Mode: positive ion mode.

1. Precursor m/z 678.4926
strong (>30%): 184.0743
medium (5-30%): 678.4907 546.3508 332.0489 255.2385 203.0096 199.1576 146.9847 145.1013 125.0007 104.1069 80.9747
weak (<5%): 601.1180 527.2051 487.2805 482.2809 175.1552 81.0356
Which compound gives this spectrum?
Low-mass fragments fit 145.1013 C11H13+, 104.1069 C5H14NO+. Observed at 4.3 min.

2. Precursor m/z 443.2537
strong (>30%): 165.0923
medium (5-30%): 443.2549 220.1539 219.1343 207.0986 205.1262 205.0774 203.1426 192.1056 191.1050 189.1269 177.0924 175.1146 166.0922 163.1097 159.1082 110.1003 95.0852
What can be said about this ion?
Low-mass fragments fit 95.0852 C7H11+. Observed at 6.0 min.

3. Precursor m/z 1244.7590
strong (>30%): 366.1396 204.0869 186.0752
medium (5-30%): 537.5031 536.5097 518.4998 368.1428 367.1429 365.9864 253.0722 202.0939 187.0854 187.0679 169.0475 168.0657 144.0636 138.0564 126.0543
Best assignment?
[M+H]+ of C60H110N2O24; a weak lead is iGb4Cer t18:0/16:1, CCCCCCC=CCCCCCCCC(=O)NC(COC1OC(CO)C(OC2OC(CO)C(O)C(OC3OC(CO)C(O)C(OC4OC(CO)C(O)C(O)C4NC(C)=O)C3O)C2O)C(O)C1O)C(O)C(O)CCCCCCCCCCCCCC or something close to it. The selected precursor is its M+1 isotope peak. Observed at 6.6 min.

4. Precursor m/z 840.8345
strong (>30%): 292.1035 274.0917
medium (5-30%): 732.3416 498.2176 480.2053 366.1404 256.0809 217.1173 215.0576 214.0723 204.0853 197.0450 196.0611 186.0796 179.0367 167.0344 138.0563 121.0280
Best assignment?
Not annotated. Observed at 0.8 min.

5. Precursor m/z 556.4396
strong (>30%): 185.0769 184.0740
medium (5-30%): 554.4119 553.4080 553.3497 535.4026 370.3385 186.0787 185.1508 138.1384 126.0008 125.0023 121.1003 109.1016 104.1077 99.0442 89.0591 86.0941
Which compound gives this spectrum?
Low-mass fragments fit 121.1003 C9H13+, 109.1016 C8H13+, 104.1077 C5H14NO+, 89.0591 C4H9O2+. Commonly read as 104.1077 (choline), though other structures fit. Observed at 4.6 min.

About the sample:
Species: Mus musculus
MS platform: impact
Material: feces
Genotype: ApoE knockout
Project: ApoE-Knockout Mice Hypoxia Antibiotics
Keywords: Fecal, Mouse, Hypoxia
